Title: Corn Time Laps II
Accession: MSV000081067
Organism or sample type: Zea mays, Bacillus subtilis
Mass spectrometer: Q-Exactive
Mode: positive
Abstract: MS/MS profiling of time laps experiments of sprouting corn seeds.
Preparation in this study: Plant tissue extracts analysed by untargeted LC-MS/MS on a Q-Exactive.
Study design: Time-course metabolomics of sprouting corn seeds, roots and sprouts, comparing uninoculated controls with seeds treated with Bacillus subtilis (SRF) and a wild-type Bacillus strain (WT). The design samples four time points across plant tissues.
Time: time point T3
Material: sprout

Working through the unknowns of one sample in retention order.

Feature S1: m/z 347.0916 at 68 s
strong (>30%): 301.125 242.048 [C10H12NO4S+] 210.022 [C9H8NO3S+] 196.043 [C9H10NO2S+] 170.027 [C7H8NO2S+] 166.050 [C8H8NO3+] 138.055 [C7H8NO2+]
medium (5-30%): 297.054 [C12H13N2O5S+ (CH6O2 lost)] 251.049 [C11H11N2O3S+ (C2H8O4 lost)] 203.053 [C12H11OS+] 198.022 [C8H8NO3S+] 194.045 [C9H8NO4+] 185.078 182.028 [C8H8NO2S+] 168.029 [C7H6NO4+] 150.055 [C8H8NO2+] 142.032 [C6H8NOS+] 122.027 [C3H8NO2S+] 110.060 [C6H8NO+]
weak (<5%): 330.081 285.131 226.071 208.060 [C10H10NO4+] 178.050 167.069 163.063 125.060 [C7H9O2+]
Call: Ion C13H19N2O7S+, likely [M+H]+ of C13H18N2O7S; structure open. Estimated probability 0.85.

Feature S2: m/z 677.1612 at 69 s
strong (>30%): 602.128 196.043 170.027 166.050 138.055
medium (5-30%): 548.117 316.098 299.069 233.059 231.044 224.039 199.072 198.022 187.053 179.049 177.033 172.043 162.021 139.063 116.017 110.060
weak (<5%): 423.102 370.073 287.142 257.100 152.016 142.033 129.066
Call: Neutral losses: C2H5NO2 to 602.128, C5H7NO3 to 548.117. Fragments with one fitting formula: 138.055 C7H8NO2+, 110.060 C6H8NO+. Formula: undetermined. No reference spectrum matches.

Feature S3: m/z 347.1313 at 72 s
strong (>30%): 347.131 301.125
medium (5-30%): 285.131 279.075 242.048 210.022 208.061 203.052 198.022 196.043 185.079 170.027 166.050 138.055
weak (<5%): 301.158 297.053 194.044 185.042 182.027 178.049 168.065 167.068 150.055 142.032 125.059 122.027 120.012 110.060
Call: The ion is C13H24NaO9+. A better scan would help confirm this.

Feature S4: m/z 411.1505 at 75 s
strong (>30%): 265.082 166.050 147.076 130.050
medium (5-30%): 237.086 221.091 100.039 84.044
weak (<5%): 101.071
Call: Ranked ion formulas (unconfirmed): C17H23N4O8+, score 0.59. Top candidate: [M+H]+ of C17H22N4O8. Assuming C17H23N4O8+: fragments: 265.082 C12H13N2O5+, 237.086 C11H13N2O4+, 221.091 C11H13N2O3+, 166.050 C8H8NO3+, 147.076 C5H11N2O3+, 130.050 C5H8NO3+, 101.071 C4H9N2O+, 100.039 C4H6NO2+, 84.044 C4H6NO+. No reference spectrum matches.

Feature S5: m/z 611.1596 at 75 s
strong (>30%): 317.074 152.032 [C5H7NNaO3+]
medium (5-30%): 188.031 [C8H7NNaO3+]
Call: Best ion formula, uncertain: C26H28N4NaO12+. Class: Carboxylic acids and derivatives. Estimated probability 0.72.

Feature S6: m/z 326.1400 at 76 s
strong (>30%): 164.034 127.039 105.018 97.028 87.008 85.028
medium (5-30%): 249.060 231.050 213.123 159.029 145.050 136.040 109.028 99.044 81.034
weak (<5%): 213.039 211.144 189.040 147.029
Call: Fragments with one fitting formula: 127.039 C6H7O3+, 109.028 C6H5O2+, 105.018 C3H5O4+, 97.028 C5H5O2+, 87.008 C3H3O3+, 85.028 C4H5O2+, 81.034 C5H5O+. Ranked ion formulas (unconfirmed): C19H20NO4+, score 0.13. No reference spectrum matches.

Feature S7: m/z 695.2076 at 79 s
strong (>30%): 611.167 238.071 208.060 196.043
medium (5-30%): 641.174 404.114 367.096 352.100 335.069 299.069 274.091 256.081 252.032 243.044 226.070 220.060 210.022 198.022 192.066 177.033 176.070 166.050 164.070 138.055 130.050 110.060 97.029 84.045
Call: Fragments with one fitting formula: 138.055 C7H8NO2+, 130.050 C5H8NO3+, 110.060 C6H8NO+, 97.029 C5H5O2+, 84.045 C4H6NO+. Formula: undetermined. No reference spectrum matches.

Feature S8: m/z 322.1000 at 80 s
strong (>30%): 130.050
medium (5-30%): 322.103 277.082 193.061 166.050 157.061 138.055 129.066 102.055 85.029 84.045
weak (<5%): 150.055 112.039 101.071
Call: Fragments with one fitting formula: 157.061 C6H9N2O3+, 138.055 C7H8NO2+, 130.050 C5H8NO3+, 129.066 C5H9N2O2+, 102.055 C4H8NO2+, 85.029 C4H5O2+, 84.045 C4H6NO+. Formula: undetermined. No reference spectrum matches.

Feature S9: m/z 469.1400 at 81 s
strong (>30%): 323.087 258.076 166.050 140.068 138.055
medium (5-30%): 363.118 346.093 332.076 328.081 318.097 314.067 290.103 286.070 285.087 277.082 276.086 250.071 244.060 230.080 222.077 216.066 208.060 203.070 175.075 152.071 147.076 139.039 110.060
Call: Fragments with one fitting formula: 152.071 C8H10NO2+, 147.076 C5H11N2O3+, 139.039 C7H7O3+, 138.055 C7H8NO2+, 110.060 C6H8NO+. Ranked ion formulas (unconfirmed): C22H26N2NaO6S+, score 0.18. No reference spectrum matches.

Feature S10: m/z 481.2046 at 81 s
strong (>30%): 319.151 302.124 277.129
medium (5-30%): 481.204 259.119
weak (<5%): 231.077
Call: Neutral losses: C6H10O5 to 319.151. Formula: undetermined. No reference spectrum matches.

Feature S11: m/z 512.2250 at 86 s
strong (>30%): 512.224 [C23H34N3O10+ (precursor)] 127.123 [C7H15N2+] 84.081 [C5H10N+]
medium (5-30%): 494.285 331.186 [C15H27N2O6+] 187.143 [C9H19N2O2+]
weak (<5%): 495.198 [C23H31N2O10+ (NH3 lost)] 170.118 [C9H16NO2+] 155.118 [C8H15N2O+]
Call: Best ion formula, uncertain: C23H34N3O10+. A better scan would help confirm this. Estimated probability 0.73.

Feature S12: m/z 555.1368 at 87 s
strong (>30%): 555.137 [C20H28N4NaO11S+ (precursor)] 426.095 [C15H21N3NaO8S+] 394.069 321.051
medium (5-30%): 523.110 [C19H24N4NaO10S+ (CH4O lost)] 467.123 [C19H23N4O8S+ (CH5NaO3 lost)] 376.056 [C14H15N3NaO6S+] 366.072 338.078 334.070 330.070 [C13H13N3NaO6+] 328.055 [C13H11N3NaO6+] 300.097 [C15H14N3O4+] 282.040 279.058 278.074 275.062 251.063 221.054 [C8H10N2NaO4+] 203.043 [C8H8N2NaO3+] 201.031 167.042 [C5H8N2NaO3+]
weak (<5%): 296.086 199.016 121.863 97.046 91.893
Call: Best ion formula, uncertain: C20H28N4NaO11S+. Class: Carboxylic acids and derivatives. Estimated probability 0.83.

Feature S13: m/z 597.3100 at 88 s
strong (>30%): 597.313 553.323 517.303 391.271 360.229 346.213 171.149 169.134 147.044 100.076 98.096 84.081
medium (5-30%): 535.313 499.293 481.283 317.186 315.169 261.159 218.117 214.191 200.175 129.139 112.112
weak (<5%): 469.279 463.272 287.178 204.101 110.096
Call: Fragments with one fitting formula: 171.149 C9H19N2O+, 169.134 C9H17N2O+, 129.139 C7H17N2+, 112.112 C7H14N+, 100.076 C5H10NO+, 98.096 C6H12N+, 84.081 C5H10N+. Formula: undetermined. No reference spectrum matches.

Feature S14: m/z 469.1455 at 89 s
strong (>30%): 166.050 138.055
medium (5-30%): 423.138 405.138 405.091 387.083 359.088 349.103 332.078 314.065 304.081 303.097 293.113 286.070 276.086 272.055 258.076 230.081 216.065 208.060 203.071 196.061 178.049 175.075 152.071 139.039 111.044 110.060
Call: Reads as metal adduct ion. Estimated probability 0.52.

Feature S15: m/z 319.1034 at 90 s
strong (>30%): 200.082 [C11H10N3O+] 156.077 [C6H10N3O2+] 122.071 [C6H8N3+] 110.071 [C5H8N3+] 95.060 [C5H7N2+]
medium (5-30%): 257.103 [C13H13N4O2+ (CH2O3 lost)] 184.072 [C7H10N3O3+] 177.066 [C9H9N2O2+] 166.061 [C7H8N3O2+] 150.066 [C7H8N3O+] 148.039 [C8H6NO2+] 138.066 [C6H8N3O+] 124.087 [C6H10N3+] 120.056 [C6H6N3+] 112.087 [C5H10N3+] 111.055 [C5H7N2O+] 109.040 [C5H5N2O+] 83.060 [C4H7N2+] 82.053 81.045 [C4H5N2+]
weak (<5%): 148.051 [C7H6N3O+] 134.060 132.044 [C8H6NO+] 123.079 120.045 109.063
Call: Ion C14H15N4O5+, likely [M+H]+ of C14H14N4O5; structure open. Estimated probability 0.76.

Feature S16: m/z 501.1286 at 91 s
strong (>30%): 189.033 143.027 [C5H7N2OS+]
medium (5-30%): 269.058 261.054 207.043 179.049 177.033 171.022 166.050 [C8H8NO3+] 162.022 [C5H8NO3S+] 138.055 [C7H8NO2+] 116.016 [C4H6NOS+] 104.017 [C3H6NOS+] 86.006 [C3H4NS+] 76.022 [C2H6NS+]
weak (<5%): 426.097 245.059 233.059 215.049 170.027 142.033 [C6H8NOS+] 130.050 [C5H8NO3+] 110.060 [C6H8NO+] 76.040 [C2H6NO2+]
Call: Best ion formula, uncertain: C19H25N4O10S+. Estimated probability 0.64.

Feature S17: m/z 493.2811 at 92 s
strong (>30%): 493.281 [C28H37N4O4+ (precursor)]
medium (5-30%): 476.254 [C28H34N3O4+ (NH3 lost)] 464.254 [C27H34N3O4+ (CH3N lost)] 265.086 [C17H13O3+] 251.070 [C16H11O3+] 229.202 [C11H25N4O+] 212.176 [C11H22N3O+] 198.160 [C10H20N3O+] 155.118 [C8H15N2O+] 129.139 [C7H17N2+] 112.112 [C7H14N+] 98.096 [C6H12N+] 84.081 [C5H10N+]
weak (<5%): 419.197 [C25H27N2O4+ (C3H10N2 lost)] 348.161 [C22H22NO3+] 348.123 [C21H18NO4+] 322.144 [C20H20NO3+] 291.065 [C18H11O4+] 251.107 [C17H15O2+] 247.075 [C17H11O2+] 240.171 [C12H22N3O2+] 237.091 [C16H13O2+] 219.081 [C16H11O+] 201.066 [C11H9N2O2+] 184.145 [C9H18N3O+] 171.149 [C9H19N2O+] 113.071 [C5H9N2O+] 100.076 [C5H10NO+]
Call: [M+H]+ of C28H36N4O4; a weak lead is O=C1C2c3cc(ccc3OC2c2ccc(O)cc2)C2CC(O)=NCCCN1CCCCNCCCN2 or something close to it. Class: 2-arylbenzofuran flavonoids. Estimated probability 0.52.
Ranked candidates for C28H36N4O4 [M+H]+: O=C1C2c3cc(ccc3OC2c2ccc(O)cc2)C2CC(O)=NCCCN1CCCCNCCCN2: 42% | O=C1CC2NCCCNCCCCN(CCCN1)C(=O)C1c3c(cccc32)OC1c1ccc(O)cc1: 13% | O=C1CC2NCCCNCCCCN(CCCN1)C(=O)C=Cc1ccc(O)c(c1)Oc1ccc2cc1: 6% | not listed: 39%

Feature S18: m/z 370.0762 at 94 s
strong (>30%): 196.060 [C9H10NO4+] 175.024 [C6H7O6+] 162.055 [C9H8NO2+] 157.013 [C6H5O5+] 140.071 [C7H10NO2+] 139.063 [C7H9NO2+•] 138.055 [C7H8NO2+]
medium (5-30%): 220.061 [C11H10NO4+] 208.061 [C10H10NO4+] 190.050 [C10H8NO3+] 178.050 [C9H8NO3+] 168.066 [C8H10NO3+] 166.050 [C8H8NO3+] 150.055 [C8H8NO2+] 139.003 123.044 [C7H7O2+] 122.060 [C7H8NO+] 110.060 [C6H8NO+] 85.028 [C4H5O2+]
weak (<5%): 370.076 [C15H16NO10+ (precursor)] 352.067 [C15H14NO9+ (H2O lost)] 322.056 304.045 204.065 192.066 124.039 [C6H6NO2+] 95.049
Call: The ion is C15H16NO10+. A better scan would help confirm this. Estimated probability 0.93.

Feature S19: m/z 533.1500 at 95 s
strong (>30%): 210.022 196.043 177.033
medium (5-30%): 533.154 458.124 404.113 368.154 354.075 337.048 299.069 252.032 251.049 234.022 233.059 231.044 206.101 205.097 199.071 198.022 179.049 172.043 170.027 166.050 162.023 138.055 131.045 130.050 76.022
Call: Fragments with one fitting formula: 138.055 C7H8NO2+, 130.050 C5H8NO3+. Formula: undetermined. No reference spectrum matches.
